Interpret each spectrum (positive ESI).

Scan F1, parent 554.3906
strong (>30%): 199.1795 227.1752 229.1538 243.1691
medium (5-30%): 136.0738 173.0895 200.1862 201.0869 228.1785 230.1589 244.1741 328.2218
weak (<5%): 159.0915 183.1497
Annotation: Likely formula C28H51N5O6 ([M+H]+, ion C28H52N5O6+). Class: Polypeptides. Observed at 4.8 min.
Peaks:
- 159.0915 C10H11N2+
- 183.1497 C10H19N2O+
- 199.1795 C11H23N2O+
- 200.1862 C9H22N5+
- 201.0869 C8H13N2O4+
- 227.1752 C12H23N2O2+
- 229.1538 C11H21N2O3+
- 243.1691 C12H23N2O3+
- 328.2218 C16H30N3O4+

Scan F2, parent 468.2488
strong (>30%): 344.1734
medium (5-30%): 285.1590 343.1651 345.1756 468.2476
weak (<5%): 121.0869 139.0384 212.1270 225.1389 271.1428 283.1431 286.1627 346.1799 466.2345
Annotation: Ion formula probably C26H34N3O5+. A better scan would help confirm this. Observed at 5.0 min.
Peaks:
- 285.1590 C17H21N2O2+
- 343.1651 C19H23N2O4+
- 468.2476 precursor

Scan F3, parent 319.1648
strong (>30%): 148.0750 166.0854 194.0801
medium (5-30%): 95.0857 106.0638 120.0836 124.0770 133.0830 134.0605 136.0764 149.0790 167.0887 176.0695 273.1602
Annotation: Likely formula C17H22N2O4 ([M+H]+, ion C17H23N2O4+). Observed at 5.0 min.
Peaks:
- 95.0857 C7H11+
- 106.0638 C7H8N+
- 134.0605 C8H8NO+
- 148.0750 C9H10NO+
- 166.0854 C9H12NO2+
- 176.0695 C10H10NO2+
- 194.0801 C10H12NO3+
- 273.1602 C16H21N2O2+ loss of CH2O2

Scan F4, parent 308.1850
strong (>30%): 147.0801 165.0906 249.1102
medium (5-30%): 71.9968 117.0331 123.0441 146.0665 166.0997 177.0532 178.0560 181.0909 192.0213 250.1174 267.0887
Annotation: Ion formula probably C17H26NO4+. Observed at 5.0 min.
Peaks:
- 117.0331 C8H5O+
- 123.0441 C7H7O2+
- 147.0801 C10H11O+
- 165.0906 C10H13O2+
- 177.0532 C10H9O3+
- 249.1102 C14H17O4+ loss of C3H9N
- 250.1174 C14H18O4+•

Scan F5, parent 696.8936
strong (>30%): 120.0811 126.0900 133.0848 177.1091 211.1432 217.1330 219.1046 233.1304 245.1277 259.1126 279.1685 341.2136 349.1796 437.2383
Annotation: Fragments with one fitting formula: 120.0811 C8H10N+. Commonly read as 120.0811 (phenylalanine immonium), though other structures fit. Observed at 5.0 min.

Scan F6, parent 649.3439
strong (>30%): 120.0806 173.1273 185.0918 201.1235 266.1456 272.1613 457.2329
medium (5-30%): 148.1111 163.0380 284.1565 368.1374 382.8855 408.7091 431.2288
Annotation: Fragments with one fitting formula: 148.1111 C10H14N+, 120.0806 C8H10N+. Commonly read as 120.0806 (phenylalanine immonium), though other structures fit. Observed at 5.1 min.

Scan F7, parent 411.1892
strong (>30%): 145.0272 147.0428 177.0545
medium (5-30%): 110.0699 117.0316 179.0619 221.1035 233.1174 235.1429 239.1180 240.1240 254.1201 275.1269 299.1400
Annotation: Ion formula probably C23H27N2O5+. Observed at 5.2 min.
Peaks:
- 145.0272 C9H5O2+
- 147.0428 C9H7O2+
- 177.0545 C10H9O3+
- 221.1035 C12H15NO3+•
- 233.1174 C14H17O3+
- 235.1429 C13H19N2O2+
- 239.1180 C15H15N2O+
- 240.1240 C15H16N2O+•
- 275.1269 C16H19O4+
Possible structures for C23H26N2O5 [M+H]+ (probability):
- COc1cc(C=CC(=O)NCCCCNC(=O)C=Cc2ccc(O)cc2)ccc1O 0.40
- none of these 0.60

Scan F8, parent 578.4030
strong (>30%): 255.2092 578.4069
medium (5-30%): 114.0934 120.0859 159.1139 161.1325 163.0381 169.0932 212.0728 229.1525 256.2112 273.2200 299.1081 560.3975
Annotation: Ion formula probably C33H56NO7+. A better scan would help confirm this. Observed at 5.3 min.

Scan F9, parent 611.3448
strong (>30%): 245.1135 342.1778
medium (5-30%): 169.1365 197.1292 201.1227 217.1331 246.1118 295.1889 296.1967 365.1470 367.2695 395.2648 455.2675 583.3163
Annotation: Ion formula probably C33H47N4O7+. A better scan would help confirm this. Observed at 5.4 min.
Peaks:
- 201.1227 C9H17N2O3+
- 217.1331 C13H17N2O+
- 245.1135 C10H17N2O5+
- 246.1118 C14H16NO3+
- 296.1967 C15H26N3O3+
- 342.1778 C19H24N3O3+
- 365.1470 C21H21N2O4+
- 455.2675 C30H35N2O2+

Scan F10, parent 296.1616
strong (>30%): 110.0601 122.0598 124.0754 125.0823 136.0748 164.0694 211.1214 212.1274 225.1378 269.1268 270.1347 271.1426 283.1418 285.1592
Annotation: Fragments with one fitting formula: 110.0601 C6H8NO+. Observed at 5.4 min.

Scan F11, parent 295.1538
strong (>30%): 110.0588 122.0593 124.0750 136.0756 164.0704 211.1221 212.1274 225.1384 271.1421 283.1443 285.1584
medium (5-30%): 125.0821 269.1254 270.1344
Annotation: Unassigned. Observed at 5.4 min.

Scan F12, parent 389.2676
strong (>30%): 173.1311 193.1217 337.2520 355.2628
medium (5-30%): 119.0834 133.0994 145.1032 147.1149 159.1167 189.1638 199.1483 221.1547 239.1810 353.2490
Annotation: Ion formula C24H37O4+; adduct and structure open. Observed at 5.5 min.

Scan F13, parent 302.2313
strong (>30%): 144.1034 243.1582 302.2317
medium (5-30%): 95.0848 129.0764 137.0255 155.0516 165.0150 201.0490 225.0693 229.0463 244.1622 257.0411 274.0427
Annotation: Ion formula probably C16H32NO4+. Some main peaks are unassigned, so the spectrum may be mixed. Observed at 5.6 min.

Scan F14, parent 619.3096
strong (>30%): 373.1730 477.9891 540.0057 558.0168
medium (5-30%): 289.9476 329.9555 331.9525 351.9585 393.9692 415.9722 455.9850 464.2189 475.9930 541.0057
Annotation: Likely formula C34H42N4O7 ([M+H]+, ion C34H43N4O7+). Some main peaks are unassigned, so the spectrum may be mixed. Observed at 5.7 min.

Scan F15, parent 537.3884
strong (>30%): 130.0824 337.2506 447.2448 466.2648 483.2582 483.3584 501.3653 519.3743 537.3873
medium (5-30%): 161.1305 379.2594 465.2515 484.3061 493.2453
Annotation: Ion formula C30H53N2O6+; adduct and structure open. Observed at 5.7 min.

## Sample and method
Listed for the study as a whole: Homo sapiens, Rattus norvegicus
MS platform: maXis
Preparation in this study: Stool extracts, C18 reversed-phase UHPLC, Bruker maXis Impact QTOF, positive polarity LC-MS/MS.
Material: stool
Method: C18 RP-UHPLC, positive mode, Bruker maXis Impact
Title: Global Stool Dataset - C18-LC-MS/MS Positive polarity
